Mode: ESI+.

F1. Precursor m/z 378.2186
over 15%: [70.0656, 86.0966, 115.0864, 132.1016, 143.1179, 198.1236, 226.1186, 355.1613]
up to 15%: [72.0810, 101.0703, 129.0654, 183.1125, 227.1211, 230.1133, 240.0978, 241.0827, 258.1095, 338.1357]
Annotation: Fragments with one fitting formula: 143.1179 C7H15N2O+, 115.0864 C5H11N2O+, 86.0966 C5H12N+, 72.0810 C4H10N+, 70.0656 C4H8N+. No confident formula. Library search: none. tR 253 s.

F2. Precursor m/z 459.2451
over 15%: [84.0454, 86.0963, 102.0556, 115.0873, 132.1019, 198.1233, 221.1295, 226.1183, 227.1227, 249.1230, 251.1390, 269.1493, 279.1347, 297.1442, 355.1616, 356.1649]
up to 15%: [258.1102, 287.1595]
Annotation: Fragments with one fitting formula: 132.1019 C6H14NO2+, 115.0873 C5H11N2O+, 102.0556 C4H8NO2+, 86.0963 C5H12N+. Formula candidates: C20H35N4O8+ 0.17. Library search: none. tR 253 s.

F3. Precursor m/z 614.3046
over 15%: [86.0967 [C5H12N+], 192.0658 [C10H10NO3+], 220.0602 [C11H10NO4+], 245.1858 [C12H25N2O3+], 290.1492, 294.1466 [C16H22O5+•], 304.0931 [C14H14N3O5+], 306.1092 [C14H16N3O5+], 311.1705 [C13H27O8+], 334.1031 [C15H16N3O6+], 335.1069, 339.1645 [C14H27O9+], 369.2144 [C17H29N4O5+], 402.1654, 419.1895 [C17H29N3O9+•], 447.1878 [C20H31O11+], 449.2390]
up to 15%: [321.1555]
Annotation: Tentative composition C27H44N5O11+. Another ion of the same compound would help confirm this. (p = 0.65). tR 248 s.

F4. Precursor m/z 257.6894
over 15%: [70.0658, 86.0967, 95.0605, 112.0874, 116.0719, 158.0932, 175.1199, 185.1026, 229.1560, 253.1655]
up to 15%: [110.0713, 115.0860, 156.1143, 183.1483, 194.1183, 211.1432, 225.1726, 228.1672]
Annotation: No confident formula. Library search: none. tR 238 s.

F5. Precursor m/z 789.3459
over 15%: [120.0812 [C8H10N+], 207.1120 [C9H13N5O+•], 235.1078 [C12H15N2O3+], 245.1138 [C10H17N2O5+], 382.1759 [C21H24N3O4+]]
up to 15%: [136.0754 [C8H10NO+], 208.1171, 236.1112, 246.1175, 283.1425, 311.1416, 337.1540, 383.1785, 408.1753 [C31H22N+], 409.1779, 517.2455, 545.2419, 546.2388]
Annotation: [M+H]+ of C40H48N6O11; probably CC(N)C(=O)NC(Cc1ccc(O)cc1)C(=O)NC(Cc1ccccc1)C(=O)NC(Cc1ccc(O)cc1)C(=O)N1CCCC1C(=O)NC(CCC(=O)O)C(=O)O or a near isomer. Class: Polypeptides. (p = 0.76). tR 243 s.
Possible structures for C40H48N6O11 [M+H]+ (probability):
- CC(N)C(=O)NC(Cc1ccc(O)cc1)C(=O)NC(Cc1ccccc1)C(=O)NC(Cc1ccc(O)cc1)C(=O)N1CCCC1C(=O)NC(CCC(=O)O)C(=O)O: 0.76
- not listed: 0.24

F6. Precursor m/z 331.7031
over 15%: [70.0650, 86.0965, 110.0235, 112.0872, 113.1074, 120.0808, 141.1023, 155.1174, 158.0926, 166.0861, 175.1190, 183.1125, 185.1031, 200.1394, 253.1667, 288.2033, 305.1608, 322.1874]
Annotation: Fragments with one fitting formula: 120.0808 C8H10N+, 113.1074 C6H13N2+, 112.0872 C5H10N3+, 110.0235 C5H4NO2+, 86.0965 C5H12N+, 70.0650 C4H8N+. No confident formula. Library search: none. tR 251 s.

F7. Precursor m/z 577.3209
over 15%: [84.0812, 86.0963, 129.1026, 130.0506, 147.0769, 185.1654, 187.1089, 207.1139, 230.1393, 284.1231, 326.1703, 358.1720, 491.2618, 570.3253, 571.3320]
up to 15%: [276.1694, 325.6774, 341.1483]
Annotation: Fragments with one fitting formula: 147.0769 C5H11N2O3+, 130.0506 C5H8NO3+, 129.1026 C6H13N2O+, 86.0963 C5H12N+, 84.0812 C5H10N+. No confident formula. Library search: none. tR 247 s.

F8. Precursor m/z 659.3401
over 15%: [217.1335 [C13H17N2O+], 245.1142, 489.2332]
up to 15%: [70.0664, 143.1170, 171.1137, 218.1391, 246.1170, 268.1649, 316.1687, 387.2395, 392.1797, 415.2338, 490.2371, 560.2718, 659.3401 [C32H47N6O9+ precursor]]
Annotation: [M+H]+ of C32H46N6O9; probably CC(NC(=O)C(N)C(C)C)C(=O)N1CCCC1C(=O)NC(Cc1ccccc1)C(=O)N1CCCC1C(=O)NC(CCC(=O)O)C(=O)O or a near isomer. Class: Carboxylic acids and derivatives. (p = 0.80). tR 235 s.
Possible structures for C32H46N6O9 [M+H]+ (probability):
- CC(NC(=O)C(N)C(C)C)C(=O)N1CCCC1C(=O)NC(Cc1ccccc1)C(=O)N1CCCC1C(=O)NC(CCC(=O)O)C(=O)O: 0.80
- not listed: 0.20

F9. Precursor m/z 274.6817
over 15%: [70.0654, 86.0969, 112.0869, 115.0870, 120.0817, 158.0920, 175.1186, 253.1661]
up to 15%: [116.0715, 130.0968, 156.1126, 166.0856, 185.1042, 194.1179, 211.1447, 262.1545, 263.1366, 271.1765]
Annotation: Fragments with one fitting formula: 70.0654 C4H8N+. No confident formula. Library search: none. tR 241 s.

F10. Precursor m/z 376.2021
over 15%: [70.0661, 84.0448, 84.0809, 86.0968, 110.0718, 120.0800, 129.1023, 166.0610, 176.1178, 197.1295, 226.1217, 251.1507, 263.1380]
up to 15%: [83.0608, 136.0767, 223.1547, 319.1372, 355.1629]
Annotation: Fragments with one fitting formula: 129.1023 C6H13N2O+, 110.0718 C5H8N3+, 86.0968 C5H12N+, 84.0809 C5H10N+, 84.0448 C4H6NO+, 83.0608 C4H7N2+. No confident formula. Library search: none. tR 235 s.

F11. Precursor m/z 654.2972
over 15%: [541.2157, 654.2954 [C27H45N5NaO12+ precursor]]
up to 15%: [110.0682 [C3H9N3Na+], 183.1483, 198.1162 [C13H14N2+•], 216.1201 [C8H19NNaO4+], 270.1179, 313.1613 [C11H25N2O8+], 343.1689 [C24H23O2+], 371.1626, 451.1880 [C25H27N2O6+], 492.2457, 495.2112, 502.2839 [C20H41N5NaO8+], 542.2115, 564.2653, 634.3308, 636.2830]
Annotation: Tentative composition C27H45N5NaO12+. Another ion of the same compound would help confirm this. (p = 0.63). tR 247 s.

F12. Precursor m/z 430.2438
over 15%: [115.0411 [C8H5N+•], 159.0651 [C7H11O4+], 216.1228 [C10H18NO4+], 217.1259]
up to 15%: [86.0962 [C5H12N+], 102.0906 [C5H12NO+], 110.0695, 123.1187, 136.0756 [C8H10NO+], 176.0940, 226.1193, 231.1253, 242.1391 [C12H20NO4+], 249.0979 [C10H17O7+], 265.1522, 283.1638, 293.1490, 430.2397 [C21H36NO8+ precursor]]
Annotation: [M+H]+ of C21H35NO8, probably COC(=O)CCC(=O)OCCN1C(C)(C)CC(OC(=O)CCC(=O)OC)CC1(C)C. (p = 0.75). tR 250 s.
Possible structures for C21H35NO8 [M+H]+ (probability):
- COC(=O)CCC(=O)OCCN1C(C)(C)CC(OC(=O)CCC(=O)OC)CC1(C)C: 0.75
- not listed: 0.25

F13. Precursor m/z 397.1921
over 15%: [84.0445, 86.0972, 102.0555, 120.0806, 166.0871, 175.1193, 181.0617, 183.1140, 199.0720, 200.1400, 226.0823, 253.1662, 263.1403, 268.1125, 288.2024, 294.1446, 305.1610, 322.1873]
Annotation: Fragments with one fitting formula: 120.0806 C8H10N+, 102.0555 C4H8NO2+, 84.0445 C4H6NO+. No confident formula. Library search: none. tR 253 s.

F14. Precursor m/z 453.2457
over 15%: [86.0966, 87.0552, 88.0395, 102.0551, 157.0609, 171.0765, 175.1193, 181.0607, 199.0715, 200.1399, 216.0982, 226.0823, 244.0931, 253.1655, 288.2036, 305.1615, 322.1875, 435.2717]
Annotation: Fragments with one fitting formula: 171.0765 C7H11N2O3+, 157.0609 C6H9N2O3+, 102.0551 C4H8NO2+, 88.0395 C3H6NO2+, 87.0552 C3H7N2O+, 86.0966 C5H12N+. No confident formula. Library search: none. tR 254 s.

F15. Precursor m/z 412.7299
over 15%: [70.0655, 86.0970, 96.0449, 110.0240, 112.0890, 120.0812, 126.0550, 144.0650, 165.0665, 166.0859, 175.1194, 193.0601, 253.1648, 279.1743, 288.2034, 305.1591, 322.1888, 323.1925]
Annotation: Fragments with one fitting formula: 126.0550 C6H8NO2+, 120.0812 C8H10N+, 110.0240 C5H4NO2+, 96.0449 C5H6NO+, 86.0970 C5H12N+, 70.0655 C4H8N+. No confident formula. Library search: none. tR 249 s.

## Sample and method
Source given for the study: food metagenome
Acquired on: maXis
Preparation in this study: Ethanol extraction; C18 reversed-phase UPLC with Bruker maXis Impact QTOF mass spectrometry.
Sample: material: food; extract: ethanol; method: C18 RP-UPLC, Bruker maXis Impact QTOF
Dataset: ONR - Human Diet - QTOF
